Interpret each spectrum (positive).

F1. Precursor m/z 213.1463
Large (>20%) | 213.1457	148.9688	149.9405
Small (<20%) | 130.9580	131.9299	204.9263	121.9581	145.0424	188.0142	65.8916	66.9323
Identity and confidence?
Likely inorganic or metal-containing ion. RT = 2.3 min

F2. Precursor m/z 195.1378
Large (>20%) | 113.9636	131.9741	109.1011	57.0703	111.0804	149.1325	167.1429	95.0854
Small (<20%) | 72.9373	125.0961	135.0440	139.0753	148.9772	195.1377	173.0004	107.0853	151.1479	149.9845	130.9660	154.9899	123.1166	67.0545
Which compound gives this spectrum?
Best ion formula, uncertain: C12H19O2+. RT = 2.3 min.
Peak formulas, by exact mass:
m/z 195.1377 C12H19O2+ (precursor)
m/z 167.1429 C11H19O+ loss of CO
m/z 151.1479 C11H19+ loss of CO2
m/z 149.1325 C11H17+ loss of CH2O2
m/z 139.0753 C8H11O2+ loss of C4H8
m/z 125.0961 C8H13O+ loss of C4H6O
m/z 123.1166 C9H15+ loss of C3H4O2
m/z 111.0804 C7H11O+ loss of C5H8O
m/z 109.1011 C8H13+ loss of C4H6O2
m/z 107.0853 C8H11+ loss of C4H8O2
m/z 95.0854 C7H11+
m/z 67.0545 C5H7+
m/z 57.0703 C4H9+

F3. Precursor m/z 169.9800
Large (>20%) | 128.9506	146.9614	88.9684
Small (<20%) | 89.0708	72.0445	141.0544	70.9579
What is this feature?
Likely inorganic or metal-containing ion. RT = 2.2 min

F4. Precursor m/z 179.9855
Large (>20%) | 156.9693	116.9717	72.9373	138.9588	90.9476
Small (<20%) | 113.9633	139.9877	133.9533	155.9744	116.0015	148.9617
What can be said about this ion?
Likely iron adduct ion: FeC5H6N3O+. RT = 2.2 min

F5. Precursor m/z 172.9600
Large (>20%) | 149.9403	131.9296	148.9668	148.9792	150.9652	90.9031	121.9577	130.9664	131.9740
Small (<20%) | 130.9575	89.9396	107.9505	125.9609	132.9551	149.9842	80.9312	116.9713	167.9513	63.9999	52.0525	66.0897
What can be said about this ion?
Likely inorganic or metal-containing ion. RT = 2.1 min

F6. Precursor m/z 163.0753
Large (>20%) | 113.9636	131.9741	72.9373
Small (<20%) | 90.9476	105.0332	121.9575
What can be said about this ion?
The ion is C10H11O2+. Some main peaks are unassigned, so the spectrum may be mixed. RT = 2.3 min

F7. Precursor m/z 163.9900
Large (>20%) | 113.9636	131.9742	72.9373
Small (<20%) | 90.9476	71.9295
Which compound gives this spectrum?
Likely inorganic or metal-containing ion. RT = 2.2 min

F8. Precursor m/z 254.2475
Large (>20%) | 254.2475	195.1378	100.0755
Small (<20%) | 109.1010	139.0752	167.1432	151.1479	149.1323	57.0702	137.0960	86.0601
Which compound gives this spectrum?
The ion is C16H32NO+. This scan alone may not settle the call. RT = 2.3 min

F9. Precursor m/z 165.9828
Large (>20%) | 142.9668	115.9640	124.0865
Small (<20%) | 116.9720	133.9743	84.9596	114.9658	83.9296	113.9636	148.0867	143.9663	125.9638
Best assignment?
Likely inorganic or metal-containing ion. RT = 2.2 min

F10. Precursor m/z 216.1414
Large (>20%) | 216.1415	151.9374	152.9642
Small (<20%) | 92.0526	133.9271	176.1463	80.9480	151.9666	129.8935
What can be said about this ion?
Best ion formula, uncertain: C11H22NOS+. This scan alone may not settle the call. RT = 2.2 min

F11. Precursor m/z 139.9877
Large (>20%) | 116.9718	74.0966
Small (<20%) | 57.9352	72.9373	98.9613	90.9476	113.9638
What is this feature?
Likely inorganic or metal-containing ion. RT = 2.3 min

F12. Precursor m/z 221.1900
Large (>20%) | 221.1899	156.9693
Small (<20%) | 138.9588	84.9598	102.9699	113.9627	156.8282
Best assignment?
Likely inorganic or metal-containing ion. RT = 2.2 min

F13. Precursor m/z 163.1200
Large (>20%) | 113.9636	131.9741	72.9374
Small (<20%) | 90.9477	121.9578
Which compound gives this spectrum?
Likely inorganic or metal-containing ion. RT = 2.2 min

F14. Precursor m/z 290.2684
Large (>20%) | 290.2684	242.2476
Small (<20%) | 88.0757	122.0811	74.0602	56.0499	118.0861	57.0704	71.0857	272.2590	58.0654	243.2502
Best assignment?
[M+H]+ of C16H35NO3; a weak lead is N,N-bis(2-hydroxyethyl)dodecan-1-amine oxide, CCCCCCCCCCCC[N+]([O-])(CCO)CCO or something close to it. Likely class: Organonitrogen compounds. RT = 2.3 min.
Chance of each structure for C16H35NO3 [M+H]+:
N,N-bis(2-hydroxyethyl)dodecan-1-amine oxide, CCCCCCCCCCCC[N+]([O-])(CCO)CCO, p=0.31
none of these, p=0.69
Peak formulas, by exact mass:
m/z 290.2684 C16H36NO3+ (precursor)
m/z 272.2590 C16H34NO2+ loss of H2O
m/z 242.2476 C15H32NO+ loss of CH4O2
m/z 122.0811 C4H12NO3+
m/z 118.0861 C5H12NO2+
m/z 88.0757 C4H10NO+
m/z 74.0602 C3H8NO+
m/z 71.0857 C5H11+
m/z 58.0654 C3H8N+
m/z 57.0704 C4H9+
m/z 56.0499 C3H6N+

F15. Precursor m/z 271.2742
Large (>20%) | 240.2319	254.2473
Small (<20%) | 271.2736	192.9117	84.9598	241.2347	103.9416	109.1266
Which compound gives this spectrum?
Likely formula C16H34N2O ([M+H]+, ion C16H35N2O+). RT = 2.3 min.
Chance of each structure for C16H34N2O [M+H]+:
N-[3-(methylamino)propyl]dodecanamide, CCCCCCCCCCCC(=O)NCCCNC, p=0.30
N-(3-aminopropyl)-N-methyldodecanamide, CCCCCCCCCCCC(=O)N(C)CCCN, p=0.07
none of these, p=0.63
Peak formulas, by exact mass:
m/z 271.2736 C16H35N2O+ (precursor)
m/z 254.2473 C16H32NO+ loss of NH3
m/z 240.2319 C15H30NO+ loss of CH5N

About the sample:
Acquired on: Q Exactive
Sample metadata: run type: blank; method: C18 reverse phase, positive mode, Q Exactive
Study: ONR Primary - Stool
